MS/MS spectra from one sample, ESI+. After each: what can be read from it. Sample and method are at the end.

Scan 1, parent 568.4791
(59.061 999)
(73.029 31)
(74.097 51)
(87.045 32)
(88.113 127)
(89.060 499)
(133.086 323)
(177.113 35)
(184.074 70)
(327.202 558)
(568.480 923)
Ion C30H66NO8+, likely [M+NH4]+ of C30H62O8; structure open. A better scan would help confirm this. Estimated probability 0.72. It comes off at 2.1 min.
Candidates for C30H62O8 [M+NH4]+, with the chance of each: CCCCCCCCCCCCCCCCOCCOCCOCCOCCOCCOCCOCCO (0.31) | CCCCCCCCC(CCCCCC)COCCOCCOCCOCCOCCOCCOCCO (0.03) | something else (0.66)
Peak formulas, by exact mass: 327.202: C14H31O8+ | 568.480: C30H66NO8+ (precursor)

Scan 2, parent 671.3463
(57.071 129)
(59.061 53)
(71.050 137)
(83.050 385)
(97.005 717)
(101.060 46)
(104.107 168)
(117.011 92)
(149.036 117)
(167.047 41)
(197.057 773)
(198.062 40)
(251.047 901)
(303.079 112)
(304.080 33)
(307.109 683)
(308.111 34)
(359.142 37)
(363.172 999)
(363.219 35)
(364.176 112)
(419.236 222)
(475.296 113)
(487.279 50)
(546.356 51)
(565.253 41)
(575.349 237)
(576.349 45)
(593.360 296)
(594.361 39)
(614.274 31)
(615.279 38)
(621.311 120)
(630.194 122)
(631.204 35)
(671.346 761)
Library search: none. No formula scored well. By mass alone: 104.107 C5H14NO+, 83.050 C5H7O+, 71.050 C4H7O+, 59.061 C2H7N2+, 57.071 C4H9+. Commonly read as 104.107 (choline), though other structures fit. It comes off at 2.2 min.

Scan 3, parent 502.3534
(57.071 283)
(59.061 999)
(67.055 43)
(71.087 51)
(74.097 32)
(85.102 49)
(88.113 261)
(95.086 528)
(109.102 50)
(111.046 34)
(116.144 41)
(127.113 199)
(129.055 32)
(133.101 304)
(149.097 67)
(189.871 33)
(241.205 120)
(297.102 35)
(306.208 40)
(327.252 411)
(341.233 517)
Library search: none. No formula scored well. By mass alone: 133.101 C10H13+, 127.113 C8H15O+, 95.086 C7H11+, 88.113 C5H14N+, 71.087 C5H11+, 59.061 C2H7N2+, 57.071 C4H9+. It comes off at 2.1 min.

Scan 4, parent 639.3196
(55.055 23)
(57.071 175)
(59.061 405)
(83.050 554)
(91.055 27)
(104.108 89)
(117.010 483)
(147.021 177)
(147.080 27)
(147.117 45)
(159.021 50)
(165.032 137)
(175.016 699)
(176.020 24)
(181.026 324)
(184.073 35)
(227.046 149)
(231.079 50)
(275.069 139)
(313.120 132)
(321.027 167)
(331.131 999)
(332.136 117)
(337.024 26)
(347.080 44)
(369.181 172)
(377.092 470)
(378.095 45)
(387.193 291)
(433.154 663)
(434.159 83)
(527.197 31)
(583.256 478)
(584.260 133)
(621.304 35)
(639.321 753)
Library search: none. No formula scored well. By mass alone: 104.108 C5H14NO+, 83.050 C5H7O+, 59.061 C2H7N2+, 57.071 C4H9+. It comes off at 2.2 min.

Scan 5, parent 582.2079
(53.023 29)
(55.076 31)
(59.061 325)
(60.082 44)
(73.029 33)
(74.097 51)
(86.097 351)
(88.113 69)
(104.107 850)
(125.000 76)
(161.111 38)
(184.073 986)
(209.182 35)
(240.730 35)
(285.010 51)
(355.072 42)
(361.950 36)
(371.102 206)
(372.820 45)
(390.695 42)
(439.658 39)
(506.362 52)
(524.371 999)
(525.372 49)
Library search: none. No formula scored well. By mass alone: 104.107 C5H14NO+, 88.113 C5H14N+, 86.097 C5H12N+, 74.097 C4H12N+, 59.061 C2H7N2+. Commonly read as 104.107 (choline), though other structures fit. It comes off at 2.3 min.

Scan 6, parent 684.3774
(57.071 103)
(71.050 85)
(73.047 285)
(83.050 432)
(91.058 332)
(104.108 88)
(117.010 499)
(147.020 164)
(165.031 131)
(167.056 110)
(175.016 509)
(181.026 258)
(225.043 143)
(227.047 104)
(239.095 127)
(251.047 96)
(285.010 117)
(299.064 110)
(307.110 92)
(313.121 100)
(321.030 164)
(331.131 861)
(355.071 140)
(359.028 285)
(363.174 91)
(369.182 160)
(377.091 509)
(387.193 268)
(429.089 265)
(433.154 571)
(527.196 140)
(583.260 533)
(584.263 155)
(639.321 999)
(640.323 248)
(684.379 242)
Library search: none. No formula scored well. Neutral losses: C2H7N to 639.321. By mass alone: 104.108 C5H14NO+, 83.050 C5H7O+, 71.050 C4H7O+, 57.071 C4H9+. It comes off at 2.2 min.

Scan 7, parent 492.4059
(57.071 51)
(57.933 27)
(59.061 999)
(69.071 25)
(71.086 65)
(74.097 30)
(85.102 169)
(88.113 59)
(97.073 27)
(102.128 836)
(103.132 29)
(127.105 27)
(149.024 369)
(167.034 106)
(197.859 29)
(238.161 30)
The ion is C30H54NO4+. Estimated probability 0.97. It comes off at 2.1 min.
Peak formulas, by exact mass: 57.071: C4H9+ | 71.086: C5H11+ | 85.102: C6H13+ | 149.024: C8H5O3+ | 167.034: C8H7O4+

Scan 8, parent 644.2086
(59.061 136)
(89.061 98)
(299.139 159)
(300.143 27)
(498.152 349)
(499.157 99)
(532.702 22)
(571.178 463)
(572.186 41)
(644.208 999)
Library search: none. No formula scored well. Neutral losses: C6H10O4 to 498.152. By mass alone: 89.061 C4H9O2+, 59.061 C2H7N2+. Commonly read as 89.061 (polyethylene glycol unit), though other structures fit. It comes off at 2.3 min.

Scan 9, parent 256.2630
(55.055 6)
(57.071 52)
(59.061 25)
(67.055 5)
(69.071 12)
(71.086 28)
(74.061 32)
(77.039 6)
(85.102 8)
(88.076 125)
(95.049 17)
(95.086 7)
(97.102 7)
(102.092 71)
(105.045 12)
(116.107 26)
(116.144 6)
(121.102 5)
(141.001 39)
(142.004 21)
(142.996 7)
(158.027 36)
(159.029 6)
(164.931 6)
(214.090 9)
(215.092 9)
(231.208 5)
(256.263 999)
Likely Palmitamide, CCCCCCCCCCCCCCCC(N)=O or a close isomer (C16H33NO, [M+H]+). Estimated probability 0.83. It comes off at 2.2 min.
Candidates for C16H33NO [M+H]+, with the chance of each: Palmitamide, CCCCCCCCCCCCCCCC(N)=O (0.83) | something else (0.17)
Peak formulas, by exact mass: 55.055: C4H7+ | 57.071: C4H9+ | 67.055: C5H7+ | 69.071: C5H9+ | 71.086: C5H11+ | 74.061: C3H8NO+ | 85.102: C6H13+ | 88.076: C4H10NO+ | 95.086: C7H11+ | 97.102: C7H13+ | 102.092: C5H12NO+ | 116.107: C6H14NO+ | 116.144: C7H18N+ | 121.102: C9H13+ | 256.263: C16H34NO+ (precursor)

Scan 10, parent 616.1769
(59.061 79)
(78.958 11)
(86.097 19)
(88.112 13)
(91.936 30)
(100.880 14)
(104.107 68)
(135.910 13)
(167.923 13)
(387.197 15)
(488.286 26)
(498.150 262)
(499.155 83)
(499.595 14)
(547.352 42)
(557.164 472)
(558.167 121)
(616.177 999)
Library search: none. No formula scored well. By mass alone: 104.107 C5H14NO+, 59.061 C2H7N2+. It comes off at 2.1 min.

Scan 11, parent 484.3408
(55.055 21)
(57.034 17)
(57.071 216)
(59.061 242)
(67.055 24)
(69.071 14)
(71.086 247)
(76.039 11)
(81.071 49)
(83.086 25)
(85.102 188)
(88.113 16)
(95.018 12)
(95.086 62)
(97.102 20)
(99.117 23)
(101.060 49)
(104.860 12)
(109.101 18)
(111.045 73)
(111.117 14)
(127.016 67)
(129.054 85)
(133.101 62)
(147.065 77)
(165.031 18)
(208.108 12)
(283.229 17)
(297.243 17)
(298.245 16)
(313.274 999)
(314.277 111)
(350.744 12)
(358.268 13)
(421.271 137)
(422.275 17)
Ion C23H51NO7P+, likely [M+NH4]+ of C23H47O7P; structure open. Likely class: Glycerophospholipids. Estimated probability 0.80. It comes off at 2.4 min.
Candidates for C23H47O7P [M+NH4]+, with the chance of each: CCCCCCCCCCCCCCCC(=O)OCC(O)COP(=O)(OCC)OCC (in silico) (0.12) | something else (0.88)
Peak formulas, by exact mass: 57.071: C4H9+ | 71.086: C5H11+ | 81.071: C6H9+ | 85.102: C6H13+ | 95.086: C7H11+ | 101.060: C5H9O2+ | 111.045: C6H7O2+ | 127.016: C2H8O4P+ | 129.054: C6H9O3+ | 133.101: C10H13+ | 147.065: C6H11O4+ | 313.274: C19H37O3+

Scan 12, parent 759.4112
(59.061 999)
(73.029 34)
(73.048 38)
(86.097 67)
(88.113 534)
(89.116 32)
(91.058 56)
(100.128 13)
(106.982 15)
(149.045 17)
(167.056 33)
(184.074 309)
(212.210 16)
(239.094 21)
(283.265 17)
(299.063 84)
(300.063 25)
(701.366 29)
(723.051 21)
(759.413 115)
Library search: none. No formula scored well. By mass alone: 88.113 C5H14N+, 86.097 C5H12N+, 59.061 C2H7N2+. It comes off at 2.3 min.

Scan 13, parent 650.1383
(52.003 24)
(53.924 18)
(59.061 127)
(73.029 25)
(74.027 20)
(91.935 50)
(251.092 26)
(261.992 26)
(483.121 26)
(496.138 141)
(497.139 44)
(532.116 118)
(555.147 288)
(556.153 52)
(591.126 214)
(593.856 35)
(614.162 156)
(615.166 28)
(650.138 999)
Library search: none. No formula scored well. By mass alone: 73.029 C3H5O2+, 59.061 C2H7N2+. It comes off at 2.3 min.

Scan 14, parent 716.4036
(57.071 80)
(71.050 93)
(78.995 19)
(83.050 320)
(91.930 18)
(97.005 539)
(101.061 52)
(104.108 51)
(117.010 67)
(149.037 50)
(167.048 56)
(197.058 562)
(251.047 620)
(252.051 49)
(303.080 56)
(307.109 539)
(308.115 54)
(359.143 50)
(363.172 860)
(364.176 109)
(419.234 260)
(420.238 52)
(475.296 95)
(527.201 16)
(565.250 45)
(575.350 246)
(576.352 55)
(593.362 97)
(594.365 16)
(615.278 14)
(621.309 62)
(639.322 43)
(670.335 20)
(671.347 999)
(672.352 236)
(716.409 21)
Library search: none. No formula scored well. Neutral losses: C2H7N to 671.347. By mass alone: 104.108 C5H14NO+, 101.061 C5H9O2+, 83.050 C5H7O+, 71.050 C4H7O+, 57.071 C4H9+. It comes off at 2.2 min.

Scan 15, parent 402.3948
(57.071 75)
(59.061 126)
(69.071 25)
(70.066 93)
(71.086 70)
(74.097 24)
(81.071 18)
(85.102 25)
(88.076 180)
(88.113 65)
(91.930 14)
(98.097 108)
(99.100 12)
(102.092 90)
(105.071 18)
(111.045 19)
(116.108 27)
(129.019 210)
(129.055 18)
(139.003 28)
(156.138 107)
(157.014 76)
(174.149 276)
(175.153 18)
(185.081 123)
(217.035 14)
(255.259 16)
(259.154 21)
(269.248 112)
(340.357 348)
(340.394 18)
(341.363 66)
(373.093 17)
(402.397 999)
Ion C24H52NO3+, likely [M+H]+ of C24H51NO3; structure open. A better scan would help confirm this. Estimated probability 0.73. It comes off at 2.1 min.
Candidates for C24H51NO3 [M+H]+, with the chance of each: 2-[2-(2-hydroxyethoxy)ethyl-octadecylamino]ethanol, CCCCCCCCCCCCCCCCCCN(CCO)CCOCCO (0.50) | something else (0.50)
Peak formulas, by exact mass: 57.071: C4H9+ | 69.071: C5H9+ | 70.066: C4H8N+ | 71.086: C5H11+ | 74.097: C4H12N+ | 81.071: C6H9+ | 85.102: C6H13+ | 88.076: C4H10NO+ | 88.113: C5H14N+ | 98.097: C6H12N+ | 102.092: C5H12NO+ | 105.071: C8H9+ | 116.108: C6H14NO+ | 156.138: C9H18NO+ | 174.149: C9H20NO2+ | 340.357: C22H46NO+ | 340.394: C23H50N+ | 402.397: C24H52NO3+ (precursor)

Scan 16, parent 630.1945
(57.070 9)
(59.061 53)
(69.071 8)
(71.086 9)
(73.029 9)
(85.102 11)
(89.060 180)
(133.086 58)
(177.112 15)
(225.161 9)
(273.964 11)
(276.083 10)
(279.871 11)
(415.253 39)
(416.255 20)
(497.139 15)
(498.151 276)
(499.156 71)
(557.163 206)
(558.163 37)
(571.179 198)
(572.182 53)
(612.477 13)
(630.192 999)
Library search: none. No formula scored well. By mass alone: 133.086 C6H13O3+, 89.060 C4H9O2+, 59.061 C2H7N2+. Commonly read as 133.086 (polyethylene glycol unit), 89.060 (polyethylene glycol unit), though other structures fit. It comes off at 2.1 min.

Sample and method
Organism: Homo sapiens
Run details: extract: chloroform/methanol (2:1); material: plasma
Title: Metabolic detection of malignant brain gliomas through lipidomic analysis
Keywords: Malignant brain gliomas, Lipidomics
